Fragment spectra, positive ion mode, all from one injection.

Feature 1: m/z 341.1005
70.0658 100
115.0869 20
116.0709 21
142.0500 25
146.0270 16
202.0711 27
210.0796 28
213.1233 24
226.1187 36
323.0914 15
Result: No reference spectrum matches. Candidate ion formulas, none certain: C13H18N4O5P+ 0.09. Neutral losses: H2O to 323.0914. By mass alone: 142.0500 C6H8NO3+, 116.0709 C5H10NO2+, 115.0869 C5H11N2O+, 70.0658 C4H8N+. tR 2.2 min.

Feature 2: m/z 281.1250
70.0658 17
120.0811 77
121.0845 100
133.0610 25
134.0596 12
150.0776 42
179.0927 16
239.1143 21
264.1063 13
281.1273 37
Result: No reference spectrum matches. No confident formula. Neutral losses: C2H2O to 239.1143. By mass alone: 150.0776 C6H8N5+, 120.0811 C8H10N+, 70.0658 C4H8N+. tR 2.2 min.

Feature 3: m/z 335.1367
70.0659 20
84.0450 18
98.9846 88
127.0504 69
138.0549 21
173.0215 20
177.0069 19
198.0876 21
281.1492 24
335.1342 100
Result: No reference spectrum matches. No confident formula. By mass alone: 138.0549 C7H8NO2+, 127.0504 C5H7N2O2+, 84.0450 C4H6NO+, 70.0659 C4H8N+. tR 2.3 min.

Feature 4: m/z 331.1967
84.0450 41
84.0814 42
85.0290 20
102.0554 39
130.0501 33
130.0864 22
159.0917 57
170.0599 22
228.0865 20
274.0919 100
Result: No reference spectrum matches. No confident formula. By mass alone: 159.0917 C10H11N2+, 130.0864 C6H12NO2+, 130.0501 C5H8NO3+, 102.0554 C4H8NO2+, 85.0290 C4H5O2+, 84.0814 C5H10N+, 84.0450 C4H6NO+. tR 2.5 min.

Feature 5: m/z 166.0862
96.0448 55 C5H6NO+
98.0605 55 C5H8NO+
112.0621 27
124.0590 34
126.0551 88 C6H8NO2+
127.0503 33
138.0550 65 C7H8NO2+
140.0345 16
140.0567 100
150.0551 16 C8H8NO2+
Result: Ion C9H12NO2+, likely [M+H]+ of C9H11NO2; structure open. tR 2.5 min.
Candidates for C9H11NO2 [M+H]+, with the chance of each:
- 0.10 Ethyl 3-aminobenzoate, CCOC(=O)c1cccc(N)c1
- 0.07 5-morpholin-4-ylpent-2-en-4-ynal, O=CC=CC#CN1CCOCC1
- 0.05 benzocaine, CCOC(=O)c1ccc(N)cc1
- 0.78 something else

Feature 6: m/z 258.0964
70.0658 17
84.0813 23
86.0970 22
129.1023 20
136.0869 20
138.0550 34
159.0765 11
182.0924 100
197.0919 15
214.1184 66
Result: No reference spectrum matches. No confident formula. By mass alone: 138.0550 C7H8NO2+, 136.0869 C7H10N3+, 86.0970 C5H12N+, 84.0813 C5H10N+, 70.0658 C4H8N+. tR 2.7 min.

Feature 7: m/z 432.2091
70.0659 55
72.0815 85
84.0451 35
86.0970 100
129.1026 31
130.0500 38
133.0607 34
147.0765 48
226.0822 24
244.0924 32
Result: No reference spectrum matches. Candidate ion formulas, none certain: C17H30N5O8+ 0.36. By mass alone: 147.0765 C5H11N2O3+, 130.0500 C5H8NO3+, 129.1026 C6H13N2O+, 86.0970 C5H12N+, 84.0451 C4H6NO+, 72.0815 C4H10N+, 70.0659 C4H8N+. tR 2.7 min.

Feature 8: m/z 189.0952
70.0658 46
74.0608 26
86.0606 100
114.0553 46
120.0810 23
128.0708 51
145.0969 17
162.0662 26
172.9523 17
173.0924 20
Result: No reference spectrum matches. No confident formula. tR 2.9 min.

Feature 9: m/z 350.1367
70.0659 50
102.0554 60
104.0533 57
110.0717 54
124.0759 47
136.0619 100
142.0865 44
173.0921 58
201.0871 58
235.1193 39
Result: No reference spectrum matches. No confident formula. By mass alone: 173.0921 C7H13N2O3+, 142.0865 C7H12NO2+, 136.0619 C5H6N5+, 124.0759 C7H10NO+, 110.0717 C5H8N3+, 102.0554 C4H8NO2+. tR 3.0 min.

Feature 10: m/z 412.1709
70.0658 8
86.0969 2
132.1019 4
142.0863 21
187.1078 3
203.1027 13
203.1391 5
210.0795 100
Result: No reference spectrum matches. Candidate ion formulas, none certain: C18H26N3O8+ 0.64. The first would be C18H25N3O8 as [M+H]+. Under C18H26N3O8+: fragments: 203.1391 C9H19N2O3+, 203.1027 C8H15N2O4+, 142.0863 C7H12NO2+, 132.1019 C6H14NO2+, 70.0658 C4H8N+. tR 3.2 min.

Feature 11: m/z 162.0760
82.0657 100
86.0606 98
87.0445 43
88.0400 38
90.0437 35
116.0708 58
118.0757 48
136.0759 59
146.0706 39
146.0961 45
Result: Composition C6H12NO4+; not identified further. tR 3.3 min.

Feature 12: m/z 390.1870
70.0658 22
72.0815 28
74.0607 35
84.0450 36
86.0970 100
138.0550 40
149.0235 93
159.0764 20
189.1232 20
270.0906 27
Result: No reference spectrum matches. No confident formula. By mass alone: 159.0764 C6H11N2O3+, 138.0550 C7H8NO2+, 86.0970 C5H12N+, 84.0450 C4H6NO+, 74.0607 C3H8NO+, 72.0815 C4H10N+, 70.0658 C4H8N+. tR 3.5 min.

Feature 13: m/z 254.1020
70.0659 14 C4H8N+
71.0499 33 C4H7O+
84.0450 6 C4H6NO+
84.0813 6 C5H10N+
97.0289 7 C5H5O2+
112.0871 6
126.0551 6 C6H8NO2+
138.0551 11 C7H8NO2+
168.0292 100 C7H6NO4+
208.0606 7 C10H10NO4+
Result: Ion C12H16NO5+, likely [M+H]+ of C12H15NO5; structure open. tR 3.5 min.

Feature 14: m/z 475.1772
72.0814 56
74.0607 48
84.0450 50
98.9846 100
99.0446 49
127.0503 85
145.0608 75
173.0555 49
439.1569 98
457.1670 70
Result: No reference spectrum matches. No confident formula. Neutral losses: H2O to 457.1670, 2 H2O to 439.1569. By mass alone: 173.0555 C6H9N2O4+, 145.0608 C5H9N2O3+, 127.0503 C5H7N2O2+, 99.0446 C5H7O2+, 84.0450 C4H6NO+, 74.0607 C3H8NO+, 72.0814 C4H10N+. tR 3.6 min.

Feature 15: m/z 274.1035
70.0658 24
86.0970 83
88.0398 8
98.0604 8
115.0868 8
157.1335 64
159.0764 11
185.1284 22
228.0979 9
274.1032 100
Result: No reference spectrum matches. No confident formula. Neutral losses: CH2O2 to 228.0979. By mass alone: 159.0764 C6H11N2O3+, 115.0868 C5H11N2O+, 98.0604 C5H8NO+, 88.0398 C3H6NO2+, 86.0970 C5H12N+, 70.0658 C4H8N+. tR 3.6 min.

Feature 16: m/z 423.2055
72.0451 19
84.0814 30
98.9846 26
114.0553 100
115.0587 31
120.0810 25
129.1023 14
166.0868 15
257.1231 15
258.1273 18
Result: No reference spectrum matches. No confident formula. By mass alone: 166.0868 C9H12NO2+, 129.1023 C6H13N2O+, 120.0810 C8H10N+, 114.0553 C5H8NO2+, 84.0814 C5H10N+, 72.0451 C3H6NO+. tR 3.7 min.

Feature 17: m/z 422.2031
72.0451 17 C3H6NO+
84.0813 26 C5H10N+
114.0553 100 C5H8NO2+
115.0584 29
120.0809 14 C8H10N+
121.0845 7
129.1022 13 C6H13N2O+
240.1344 7 C11H18N3O3+
257.1246 20 C10H17N4O4+
258.1279 14
Result: Ion formula probably C19H28N5O6+. This spectrum alone may not be enough to confirm it. tR 3.8 min.

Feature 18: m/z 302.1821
70.0658 15 C4H8N+
72.0451 17 C3H6NO+
114.0552 100 C5H8NO2+
116.0709 7 C5H10NO2+
145.0496 15 C6H9O4+
158.0922 6 C6H12N3O2+
162.0760 10 C6H12NO4+
171.0589 9
202.1074 37 C9H16NO4+
257.1244 22 C10H17N4O4+
Result: Ion C12H24N5O4+, likely [M+H]+ of C12H23N5O4; structure open. Class: Carboxylic acids and derivatives. A better scan would help confirm this. tR 3.8 min.

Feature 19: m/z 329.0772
70.0659 40 C4H8N+
84.0814 80 C5H10N+
86.0607 7 C4H8NO+
128.0707 8 C6H10NO2+
152.0820 8
180.0771 17
215.1392 22
242.1130 9
297.1193 44
329.0779 100 C11H18N2NaO6S+ (precursor)
Result: Ion C11H18N2NaO6S+, likely [M+Na]+ of C11H18N2O6S; structure open. Class: Carboxylic acids and derivatives. This ion alone may not settle the call. tR 3.9 min.

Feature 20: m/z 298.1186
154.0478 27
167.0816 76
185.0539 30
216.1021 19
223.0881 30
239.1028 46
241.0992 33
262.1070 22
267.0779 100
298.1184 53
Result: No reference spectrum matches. No confident formula. Neutral losses: CH5N to 267.0779, C2H5NO2 to 223.0881. tR 4.5 min.

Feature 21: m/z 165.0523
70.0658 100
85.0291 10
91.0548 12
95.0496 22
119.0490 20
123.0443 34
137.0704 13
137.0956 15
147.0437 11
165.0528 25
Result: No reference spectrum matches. No confident formula. By mass alone: 123.0443 C7H7O2+, 95.0496 C6H7O+, 85.0291 C4H5O2+. tR 4.8 min.

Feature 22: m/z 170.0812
71.0499 64 C4H7O+
72.0451 43 C3H6NO+
96.0813 41 C6H10N+
98.0064 100
124.0760 78 C7H10NO+
128.0708 90 C6H10NO2+
141.9959 42
142.0499 43 C6H8NO3+
152.0707 89 C8H10NO2+
170.0811 99 C8H12NO3+ (precursor)
Result: Composition C8H12NO3+; not identified further. tR 4.9 min.

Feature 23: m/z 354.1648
74.0607 41 C3H8NO+
100.0762 49 C5H10NO+
110.0602 21 C6H8NO+
110.0715 19 C5H8N3+
136.0757 71 C8H10NO+
145.0972 100 C6H13N2O2+
165.0549 33 C9H9O3+
173.0925 70 C7H13N2O3+
182.0813 65 C9H12NO3+
354.1607 36
Result: Tentatively Ala-Thr-Tyr, CC(N)C(=O)NC(C(=O)NC(Cc1ccc(O)cc1)C(=O)O)C(C)O or a related isomer (C16H23N3O6, [M+H]+). Class: Polypeptides. tR 5.0 min.
Candidates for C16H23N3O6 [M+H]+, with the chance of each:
- 0.07 Thr-Ala-Tyr, CC(NC(=O)C(N)C(C)O)C(=O)NC(Cc1ccc(O)cc1)C(=O)O
- 0.04 Ala-Thr-Tyr, CC(N)C(=O)NC(C(=O)NC(Cc1ccc(O)cc1)C(=O)O)C(C)O
- 0.89 something else

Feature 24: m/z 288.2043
70.0658 52 C4H8N+
86.0608 31 C4H8NO+
86.0971 49 C5H12N+
116.0711 24 C5H10NO2+
158.0925 15 C6H12N3O2+
175.1191 52 C6H15N4O2+
234.1489 19 C12H18N4O+•
252.1594 60 C12H20N4O2+•
270.1696 60 C12H22N4O3+•
288.2031 100 C12H26N5O3+ (precursor)
Result: Ion formula probably C12H26N5O3+. tR 5.3 min.

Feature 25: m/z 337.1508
70.0658 100 C4H8N+
71.0692 31
120.0810 45 C8H10N+
127.0504 53 C5H7N2O2+
127.0869 52 C6H11N2O+
155.0453 30 C6H7N2O3+
155.0816 29 C7H11N2O2+
172.0721 40 C6H10N3O3+
217.0972 29 C12H13N2O2+
274.1189 37 C14H16N3O3+
Result: Tentatively Gly-Asn-Phe, NCC(=O)NC(CC(N)=O)C(=O)NC(Cc1ccccc1)C(=O)O or a related isomer (C15H20N4O5, [M+H]+). tR 6.0 min.
Candidates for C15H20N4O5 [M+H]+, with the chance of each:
- 0.65 Gly-Asn-Phe, NCC(=O)NC(CC(N)=O)C(=O)NC(Cc1ccccc1)C(=O)O
- 0.35 something else

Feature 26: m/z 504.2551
70.0658 36 C4H8N+
86.0971 64 C5H12N+
112.0763 5 C6H10NO+
116.0710 100 C5H10NO2+
132.1026 6 C6H14NO2+
189.1235 6 C8H17N2O3+
205.0075 4
229.1547 93 C11H21N2O3+
239.1506 5
470.7671 4
Result: Ion formula probably C22H38N3O10+. Class: Carboxylic acids and derivatives. tR 6.0 min.

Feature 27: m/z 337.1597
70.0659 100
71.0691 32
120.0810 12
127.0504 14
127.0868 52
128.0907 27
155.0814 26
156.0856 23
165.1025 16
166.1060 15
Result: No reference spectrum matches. No confident formula. By mass alone: 165.1025 C9H13N2O+, 127.0868 C6H11N2O+, 127.0504 C5H7N2O2+, 120.0810 C8H10N+, 70.0659 C4H8N+. tR 6.2 min.

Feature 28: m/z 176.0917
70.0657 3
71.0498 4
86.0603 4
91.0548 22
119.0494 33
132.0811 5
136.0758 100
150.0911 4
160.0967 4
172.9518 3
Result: Ion formula probably C7H14NO4+. Much of the strong signal is not assigned to this ion. tR 6.3 min.

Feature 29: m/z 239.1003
70.0658 7 C4H8N+
84.0814 7 C5H10N+
86.0970 4 C5H12N+
90.0556 4 C3H8NO2+
110.0720 4
167.0798 5 C6H12N2NaO2+
179.1179 4
180.0631 76 C7H11NNaO3+
193.1338 4
239.1005 100 C9H16N2NaO4+ (precursor)
Result: Tentatively CC(CC(N)=O)N1CC(O)CC1C(=O)O or a related isomer (C9H16N2O4, [M+Na]+). Class: Carboxylic acids and derivatives. tR 6.6 min.
Candidates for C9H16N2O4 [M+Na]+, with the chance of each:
- 0.40 CC(CC(N)=O)N1CC(O)CC1C(=O)O
- 0.04 2,5-Bis(acetylamino)pentanoic acid, CC(=O)NCCCC(NC(C)=O)C(=O)O
- 0.56 something else

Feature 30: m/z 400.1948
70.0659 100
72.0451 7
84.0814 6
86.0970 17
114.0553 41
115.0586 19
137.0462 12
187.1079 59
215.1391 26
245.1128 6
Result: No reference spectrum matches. No confident formula. By mass alone: 137.0462 C5H5N4O+, 114.0553 C5H8NO2+, 86.0970 C5H12N+, 84.0814 C5H10N+, 72.0451 C3H6NO+, 70.0659 C4H8N+. tR 6.6 min.

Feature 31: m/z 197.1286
70.0658 16 C4H8N+
82.0657 10 C5H8N+
84.0813 36 C5H10N+
85.0402 11 C3H5N2O+
99.0921 28 C5H11N2+
127.0867 64 C6H11N2O+
130.0864 11 C6H12NO2+
134.0965 100 C9H12N+
155.0815 10 C7H11N2O2+
197.1286 22 C10H17N2O2+ (precursor)
Result: Ion C10H17N2O2+, likely [M+H]+ of C10H16N2O2; structure open. tR 7.0 min.

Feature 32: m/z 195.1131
70.0658 11 C4H8N+
98.0605 9 C5H8NO+
125.0711 14 C6H9N2O+
135.0443 6 C8H7O2+
136.0476 14
139.0863 3 C7H11N2O+
167.1179 18 C9H15N2O+
177.1022 4 C10H13N2O+
184.9566 4
195.1119 100 C10H15N2O2+ (precursor)
Result: Ion C10H15N2O2+, likely [M+H]+ of C10H14N2O2; structure open. Class: Carboxylic acids and derivatives. tR 7.1 min.
Candidates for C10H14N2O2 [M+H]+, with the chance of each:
- 0.38 O=C1C2CCCN2C(=O)C2CCCN12
- 0.62 something else

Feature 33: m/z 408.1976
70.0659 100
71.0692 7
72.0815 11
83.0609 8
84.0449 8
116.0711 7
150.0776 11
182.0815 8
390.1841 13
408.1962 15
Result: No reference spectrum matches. No confident formula. By mass alone: 150.0776 C6H8N5+, 116.0711 C5H10NO2+, 84.0449 C4H6NO+, 83.0609 C4H7N2+, 72.0815 C4H10N+, 70.0659 C4H8N+. tR 7.2 min.

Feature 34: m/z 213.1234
70.0659 100 C4H8N+
72.0815 39 C4H10N+
84.0814 16 C5H10N+
86.0970 48 C5H12N+
99.0921 10 C5H11N2+
116.0709 37 C5H10NO2+
127.0868 37 C6H11N2O+
144.0768 14
187.1442 11
197.0920 26 C9H13N2O3+
Result: Ion C10H17N2O3+, likely [M+H]+ of C10H16N2O3; structure open. Class: Carboxylic acids and derivatives. tR 7.3 min.
Candidates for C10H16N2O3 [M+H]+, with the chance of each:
- 0.44 Pro-Pro, O=C(O)C1CCCN1C(=O)C1CCCN1
- 0.56 something else

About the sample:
Species: Streptomyces clavuligerus
MS platform: Q Exactive
Genotype: nocE overexpression
Extract: methanol
Dataset: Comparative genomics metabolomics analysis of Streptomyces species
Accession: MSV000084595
